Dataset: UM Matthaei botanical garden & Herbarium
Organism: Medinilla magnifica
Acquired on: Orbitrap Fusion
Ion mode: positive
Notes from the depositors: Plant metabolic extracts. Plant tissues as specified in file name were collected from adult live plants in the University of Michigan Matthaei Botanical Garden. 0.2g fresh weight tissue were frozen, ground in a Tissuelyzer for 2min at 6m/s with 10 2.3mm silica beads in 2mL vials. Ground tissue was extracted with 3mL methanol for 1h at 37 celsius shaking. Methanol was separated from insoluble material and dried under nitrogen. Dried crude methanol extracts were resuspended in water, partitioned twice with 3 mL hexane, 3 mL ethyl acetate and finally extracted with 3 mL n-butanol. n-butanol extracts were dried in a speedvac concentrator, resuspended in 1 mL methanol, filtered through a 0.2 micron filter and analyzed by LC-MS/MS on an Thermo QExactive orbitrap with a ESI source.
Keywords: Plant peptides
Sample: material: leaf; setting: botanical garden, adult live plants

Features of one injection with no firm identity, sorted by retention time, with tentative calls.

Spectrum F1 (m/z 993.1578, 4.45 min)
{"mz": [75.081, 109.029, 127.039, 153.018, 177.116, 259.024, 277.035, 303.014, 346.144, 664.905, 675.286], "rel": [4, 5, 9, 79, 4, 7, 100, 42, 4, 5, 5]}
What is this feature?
Best ion formula, uncertain: C43H38NaO26+. Another ion of the same compound would help confirm this.
Peak formulas, by exact mass: m/z 277.035 C13H9O7+ | m/z 259.024 C13H7O6+ | m/z 153.018 C7H5O4+ | m/z 127.039 C6H7O3+ | m/z 109.029 C6H5O2+

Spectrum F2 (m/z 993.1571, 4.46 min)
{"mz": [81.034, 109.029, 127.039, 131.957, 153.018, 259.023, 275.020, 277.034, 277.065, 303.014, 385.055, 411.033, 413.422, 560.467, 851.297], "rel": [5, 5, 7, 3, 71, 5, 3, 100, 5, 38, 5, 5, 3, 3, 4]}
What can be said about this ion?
Best ion formula, uncertain: C43H38NaO26+. Another ion of the same compound would help confirm this.
Peak formulas, by exact mass: m/z 277.034 C13H9O7+ | m/z 259.023 C11H8NaO6+ | m/z 153.018 C7H5O4+ | m/z 127.039 C6H7O3+ | m/z 109.029 C6H5O2+ | m/z 81.034 C5H5O+

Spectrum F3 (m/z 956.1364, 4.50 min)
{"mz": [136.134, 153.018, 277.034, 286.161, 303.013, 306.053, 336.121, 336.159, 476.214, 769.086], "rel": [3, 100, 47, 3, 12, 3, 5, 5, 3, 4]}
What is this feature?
[M+NH4]+ of C41H30O26; a weak lead is Tellimagrandin II, O=C(OC1OC2COC(=O)c3cc(O)c(O)c(O)c3-c3c(cc(O)c(O)c3O)C(=O)OC2C(OC(=O)c2cc(O)c(O)c(O)c2)C1OC(=O)c1cc(O)c(O)c(O)c1)c1cc(O)c(O)c(O)c1 or something close to it. Likely class: Tannins.
Peak formulas, by exact mass: m/z 336.159 C21H22NO3+ | m/z 277.034 C13H9O7+ | m/z 153.018 C7H5O4+
Possible structures for C41H30O26 [M+NH4]+ (probability): Tellimagrandin II, O=C(OC1OC2COC(=O)c3cc(O)c(O)c(O)c3-c3c(cc(O)c(O)c3O)C(=O)OC2C(OC(=O)c2cc(O)c(O)c(O)c2)C1OC(=O)c1cc(O)c(O)c(O)c1)c1cc(O)c(O)c(O)c1 0.33 | Nupharin A, O=C(OCC1OC(OC(=O)c2cc(O)c(O)c(O)c2)C(OC(=O)c2cc(O)c(O)c(O)c2)C2OC(=O)c3cc(O)c(O)c(O)c3-c3c(cc(O)c(O)c3O)C(=O)OC12)c1cc(O)c(O)c(O)c1 0.17 | Punicafolin, O=C(OC1OC2COC(=O)c3cc(O)c(O)c(O)c3-c3c(cc(O)c(O)c3O)C(=O)OC(C2OC(=O)c2cc(O)c(O)c(O)c2)C1OC(=O)c1cc(O)c(O)c(O)c1)c1cc(O)c(O)c(O)c1 0.05 | O=C1C(O)=CC2C(=O)OC3C(OC(=O)c4cc(O)c(O)c(O)c4)OC(COC(=O)c4cc(O)c(O)c(O)c4)C(OC(=O)c4cc(O)c(O)c(O)c4C2=C1O)C3OC(=O)c1cc(O)c(O)c(O)c1 0.04 | not listed 0.41

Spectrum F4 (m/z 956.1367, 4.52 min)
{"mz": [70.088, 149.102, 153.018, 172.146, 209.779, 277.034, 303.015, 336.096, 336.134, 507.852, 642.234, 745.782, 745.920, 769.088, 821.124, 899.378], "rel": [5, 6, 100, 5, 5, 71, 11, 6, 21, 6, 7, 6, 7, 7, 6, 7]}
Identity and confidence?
[M+NH4]+ of C41H30O26; a weak lead is Tellimagrandin II, O=C(OC1OC2COC(=O)c3cc(O)c(O)c(O)c3-c3c(cc(O)c(O)c3O)C(=O)OC2C(OC(=O)c2cc(O)c(O)c(O)c2)C1OC(=O)c1cc(O)c(O)c(O)c1)c1cc(O)c(O)c(O)c1 or something close to it. Likely class: Tannins.
Peak formulas, by exact mass: m/z 821.124 C38H29O21+ (C3H5NO5 lost) | m/z 769.088 C34H25O21+ (C7H9NO5 lost) | m/z 336.134 C21H20O4+• | m/z 277.034 C13H9O7+ | m/z 153.018 C7H5O4+
Possible structures for C41H30O26 [M+NH4]+ (probability): Tellimagrandin II, O=C(OC1OC2COC(=O)c3cc(O)c(O)c(O)c3-c3c(cc(O)c(O)c3O)C(=O)OC2C(OC(=O)c2cc(O)c(O)c(O)c2)C1OC(=O)c1cc(O)c(O)c(O)c1)c1cc(O)c(O)c(O)c1 0.33 | Nupharin A, O=C(OCC1OC(OC(=O)c2cc(O)c(O)c(O)c2)C(OC(=O)c2cc(O)c(O)c(O)c2)C2OC(=O)c3cc(O)c(O)c(O)c3-c3c(cc(O)c(O)c3O)C(=O)OC12)c1cc(O)c(O)c(O)c1 0.17 | Punicafolin, O=C(OC1OC2COC(=O)c3cc(O)c(O)c(O)c3-c3c(cc(O)c(O)c3O)C(=O)OC(C2OC(=O)c2cc(O)c(O)c(O)c2)C1OC(=O)c1cc(O)c(O)c(O)c1)c1cc(O)c(O)c(O)c1 0.05 | O=C1C(O)=CC2C(=O)OC3C(OC(=O)c4cc(O)c(O)c(O)c4)OC(COC(=O)c4cc(O)c(O)c(O)c4)C(OC(=O)c4cc(O)c(O)c(O)c4C2=C1O)C3OC(=O)c1cc(O)c(O)c(O)c1 0.04 | not listed 0.41

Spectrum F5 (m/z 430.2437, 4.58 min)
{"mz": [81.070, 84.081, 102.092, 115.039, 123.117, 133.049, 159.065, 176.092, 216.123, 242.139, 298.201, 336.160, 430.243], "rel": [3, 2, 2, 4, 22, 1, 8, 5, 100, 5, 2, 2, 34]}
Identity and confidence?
Likely COC(=O)CCC(=O)OCCN1C(C)(C)CC(OC(=O)CCC(=O)OC)CC1(C)C (C21H35NO8, [M+H]+). Likely class: Carboxylic acids and derivatives.
Peak formulas, by exact mass: m/z 430.243 C21H36NO8+ (precursor) | m/z 242.139 C12H20NO4+ (C9H16O4 lost) | m/z 216.123 C10H18NO4+ | m/z 176.092 C7H14NO4+ | m/z 159.065 C7H11O4+ | m/z 123.117 C9H15+ | m/z 115.039 C5H7O3+
Possible structures for C21H35NO8 [M+H]+ (probability): COC(=O)CCC(=O)OCCN1C(C)(C)CC(OC(=O)CCC(=O)OC)CC1(C)C 0.77 | not listed 0.23

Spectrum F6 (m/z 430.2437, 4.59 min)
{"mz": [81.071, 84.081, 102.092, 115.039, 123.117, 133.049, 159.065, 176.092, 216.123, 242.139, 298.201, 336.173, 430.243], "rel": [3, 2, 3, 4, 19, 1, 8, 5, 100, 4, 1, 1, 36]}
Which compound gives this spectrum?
Likely COC(=O)CCC(=O)OCCN1C(C)(C)CC(OC(=O)CCC(=O)OC)CC1(C)C (C21H35NO8, [M+H]+). Likely class: Carboxylic acids and derivatives.
Peak formulas, by exact mass: m/z 430.243 C21H36NO8+ (precursor) | m/z 216.123 C10H18NO4+ | m/z 176.092 C7H14NO4+ | m/z 159.065 C7H11O4+ | m/z 123.117 C9H15+ | m/z 115.039 C5H7O3+
Possible structures for C21H35NO8 [M+H]+ (probability): COC(=O)CCC(=O)OCCN1C(C)(C)CC(OC(=O)CCC(=O)OC)CC1(C)C 0.77 | not listed 0.23

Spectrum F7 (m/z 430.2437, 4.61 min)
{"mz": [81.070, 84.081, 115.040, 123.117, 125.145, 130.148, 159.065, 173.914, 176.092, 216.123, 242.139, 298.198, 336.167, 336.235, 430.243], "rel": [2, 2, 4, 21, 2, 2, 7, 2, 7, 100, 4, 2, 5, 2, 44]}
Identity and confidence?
Likely COC(=O)CCC(=O)OCCN1C(C)(C)CC(OC(=O)CCC(=O)OC)CC1(C)C (C21H35NO8, [M+H]+). Likely class: Carboxylic acids and derivatives.
Peak formulas, by exact mass: m/z 430.243 C21H36NO8+ (precursor) | m/z 336.167 C14H26NO8+ (C7H10 lost) | m/z 242.139 C12H20NO4+ (C9H16O4 lost) | m/z 216.123 C10H18NO4+ | m/z 176.092 C7H14NO4+ | m/z 159.065 C7H11O4+ | m/z 123.117 C9H15+
Possible structures for C21H35NO8 [M+H]+ (probability): COC(=O)CCC(=O)OCCN1C(C)(C)CC(OC(=O)CCC(=O)OC)CC1(C)C 0.76 | not listed 0.24

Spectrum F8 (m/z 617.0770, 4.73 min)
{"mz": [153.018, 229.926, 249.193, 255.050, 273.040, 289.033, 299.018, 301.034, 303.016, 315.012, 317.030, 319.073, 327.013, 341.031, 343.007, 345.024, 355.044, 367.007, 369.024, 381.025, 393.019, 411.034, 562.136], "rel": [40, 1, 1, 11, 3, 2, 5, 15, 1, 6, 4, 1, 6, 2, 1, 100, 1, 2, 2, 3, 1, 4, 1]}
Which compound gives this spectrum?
Likely formula C27H20O17 ([M+H]+, ion C27H21O17+). Likely class: Tannins.
Peak formulas, by exact mass: m/z 345.024 C16H9O9+ | m/z 317.030 C15H9O8+ | m/z 301.034 C15H9O7+ | m/z 255.050 C11H11O7+ | m/z 153.018 C7H5O4+

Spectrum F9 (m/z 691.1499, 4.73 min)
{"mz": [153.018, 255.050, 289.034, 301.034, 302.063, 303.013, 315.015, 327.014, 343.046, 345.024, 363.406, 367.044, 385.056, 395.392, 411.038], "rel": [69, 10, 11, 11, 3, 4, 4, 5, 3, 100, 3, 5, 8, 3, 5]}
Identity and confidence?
Best ion formula, uncertain: C31H31O18+. This scan alone may not settle the call.
Peak formulas, by exact mass: m/z 385.056 C19H13O9+ | m/z 367.044 C19H11O8+ | m/z 345.024 C16H9O9+ | m/z 301.034 C15H9O7+ | m/z 289.034 C14H9O7+ | m/z 255.050 C11H11O7+ | m/z 153.018 C7H5O4+

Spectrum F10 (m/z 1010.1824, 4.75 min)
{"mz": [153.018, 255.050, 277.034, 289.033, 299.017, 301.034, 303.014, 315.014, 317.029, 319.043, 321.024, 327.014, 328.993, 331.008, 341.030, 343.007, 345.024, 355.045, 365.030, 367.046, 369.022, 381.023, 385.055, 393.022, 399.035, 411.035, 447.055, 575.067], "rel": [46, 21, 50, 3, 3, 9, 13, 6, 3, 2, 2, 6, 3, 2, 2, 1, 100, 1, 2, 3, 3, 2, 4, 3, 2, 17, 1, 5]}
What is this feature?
Best ion formula, uncertain: C45H40NO26+. Another ion of the same compound would help confirm this.
Peak formulas, by exact mass: m/z 575.067 C25H19O16+ | m/z 411.035 C20H11O10+ | m/z 345.024 C16H9O9+ | m/z 301.034 C15H9O7+ | m/z 277.034 C13H9O7+ | m/z 255.050 C11H11O7+ | m/z 153.018 C7H5O4+

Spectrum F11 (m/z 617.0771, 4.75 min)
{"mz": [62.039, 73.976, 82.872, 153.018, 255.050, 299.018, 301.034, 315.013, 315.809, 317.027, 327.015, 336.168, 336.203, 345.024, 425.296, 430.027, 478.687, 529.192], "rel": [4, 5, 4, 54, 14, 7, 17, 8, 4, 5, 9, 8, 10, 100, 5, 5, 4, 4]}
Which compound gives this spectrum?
Likely formula C27H20O17 ([M+H]+, ion C27H21O17+). Likely class: Tannins.
Peak formulas, by exact mass: m/z 345.024 C16H9O9+ | m/z 301.034 C15H9O7+ | m/z 255.050 C11H11O7+ | m/z 153.018 C7H5O4+

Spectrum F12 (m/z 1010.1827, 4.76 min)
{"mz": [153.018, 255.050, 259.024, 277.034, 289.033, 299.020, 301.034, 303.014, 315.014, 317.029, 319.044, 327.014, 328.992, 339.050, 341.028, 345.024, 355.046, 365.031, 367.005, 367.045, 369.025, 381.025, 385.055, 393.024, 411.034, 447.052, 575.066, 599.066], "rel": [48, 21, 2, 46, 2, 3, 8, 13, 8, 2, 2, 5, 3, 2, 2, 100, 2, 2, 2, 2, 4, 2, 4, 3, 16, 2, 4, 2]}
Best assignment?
Best ion formula, uncertain: C45H40NO26+. Another ion of the same compound would help confirm this.
Peak formulas, by exact mass: m/z 411.034 C20H11O10+ | m/z 345.024 C16H9O9+ | m/z 301.034 C15H9O7+ | m/z 277.034 C13H9O7+ | m/z 255.050 C11H11O7+ | m/z 153.018 C7H5O4+

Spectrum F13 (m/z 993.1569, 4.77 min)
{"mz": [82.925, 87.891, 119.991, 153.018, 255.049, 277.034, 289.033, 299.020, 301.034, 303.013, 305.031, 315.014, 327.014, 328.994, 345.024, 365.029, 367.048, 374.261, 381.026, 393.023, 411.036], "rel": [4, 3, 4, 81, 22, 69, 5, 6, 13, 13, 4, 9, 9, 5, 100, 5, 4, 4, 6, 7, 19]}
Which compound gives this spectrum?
Best ion formula, uncertain: C43H38NaO26+. Another ion of the same compound would help confirm this.
Peak formulas, by exact mass: m/z 367.048 C10H16NaO13+ | m/z 345.024 C16H9O9+ | m/z 305.031 C14H9O8+ | m/z 301.034 C15H9O7+ | m/z 289.033 C12H10NaO7+ | m/z 277.034 C13H9O7+ | m/z 255.049 C11H11O7+ | m/z 153.018 C7H5O4+

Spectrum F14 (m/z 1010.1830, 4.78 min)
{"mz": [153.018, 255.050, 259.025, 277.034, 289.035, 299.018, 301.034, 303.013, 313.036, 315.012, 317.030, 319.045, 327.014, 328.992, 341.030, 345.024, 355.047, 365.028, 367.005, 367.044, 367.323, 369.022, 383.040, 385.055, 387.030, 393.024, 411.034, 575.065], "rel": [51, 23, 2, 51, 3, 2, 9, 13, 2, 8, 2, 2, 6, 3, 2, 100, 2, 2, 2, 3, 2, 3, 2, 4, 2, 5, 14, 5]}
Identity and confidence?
Best ion formula, uncertain: C45H40NO26+. Another ion of the same compound would help confirm this.
Peak formulas, by exact mass: m/z 411.034 C20H11O10+ | m/z 385.055 C19H13O9+ | m/z 345.024 C16H9O9+ | m/z 301.034 C15H9O7+ | m/z 277.034 C13H9O7+ | m/z 255.050 C11H11O7+ | m/z 153.018 C7H5O4+

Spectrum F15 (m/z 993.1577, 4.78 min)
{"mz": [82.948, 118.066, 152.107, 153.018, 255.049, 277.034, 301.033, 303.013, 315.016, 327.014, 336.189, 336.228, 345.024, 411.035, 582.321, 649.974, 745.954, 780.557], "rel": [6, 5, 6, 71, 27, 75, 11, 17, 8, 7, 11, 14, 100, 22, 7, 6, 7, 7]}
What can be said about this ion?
Best ion formula, uncertain: C43H38NaO26+. Another ion of the same compound would help confirm this.
Peak formulas, by exact mass: m/z 411.035 C20H11O10+ | m/z 336.189 C26H24+• | m/z 315.016 C6H12NaO13+ | m/z 301.033 C13H10NaO7+ | m/z 277.034 C13H9O7+ | m/z 255.049 C9H12NaO7+ | m/z 153.018 C7H5O4+

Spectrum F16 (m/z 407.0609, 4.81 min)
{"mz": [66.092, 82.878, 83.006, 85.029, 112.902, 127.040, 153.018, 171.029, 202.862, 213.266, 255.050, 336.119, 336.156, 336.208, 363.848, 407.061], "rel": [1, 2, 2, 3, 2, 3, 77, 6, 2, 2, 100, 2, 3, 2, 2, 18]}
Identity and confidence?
Candidate ion formulas, none certain: C18H15O11+ (59% of fragment height). If C18H15O11+: assigned ions: 255.050 C11H11O7+, 171.029 C7H7O5+, 153.018 C7H5O4+.

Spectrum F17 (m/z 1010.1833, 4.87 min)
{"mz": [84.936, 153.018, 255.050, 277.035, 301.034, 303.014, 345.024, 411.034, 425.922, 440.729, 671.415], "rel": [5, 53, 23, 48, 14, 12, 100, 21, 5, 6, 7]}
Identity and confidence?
Best ion formula, uncertain: C45H40NO26+. Another ion of the same compound would help confirm this.
Peak formulas, by exact mass: m/z 411.034 C20H11O10+ | m/z 345.024 C16H9O9+ | m/z 301.034 C15H9O7+ | m/z 277.035 C13H9O7+ | m/z 255.050 C11H11O7+ | m/z 153.018 C7H5O4+

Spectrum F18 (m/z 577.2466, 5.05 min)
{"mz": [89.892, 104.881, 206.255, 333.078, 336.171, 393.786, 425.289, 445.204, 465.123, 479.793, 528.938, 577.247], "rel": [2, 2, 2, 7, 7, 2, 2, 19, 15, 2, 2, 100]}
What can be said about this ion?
Best ion formula, uncertain: C26H41O14+. This scan alone may not settle the call.

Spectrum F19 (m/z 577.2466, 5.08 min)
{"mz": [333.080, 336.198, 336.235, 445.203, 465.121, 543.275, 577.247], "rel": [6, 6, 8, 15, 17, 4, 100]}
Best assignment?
Best ion formula, uncertain: C24H42NaO14+. This scan alone may not settle the call.
Peak formulas, by exact mass: m/z 577.247 C24H42NaO14+ (precursor) | m/z 465.121 C16H26NaO14+ (C8H16 lost) | m/z 445.203 C19H34NaO10+ (C5H8O4 lost)
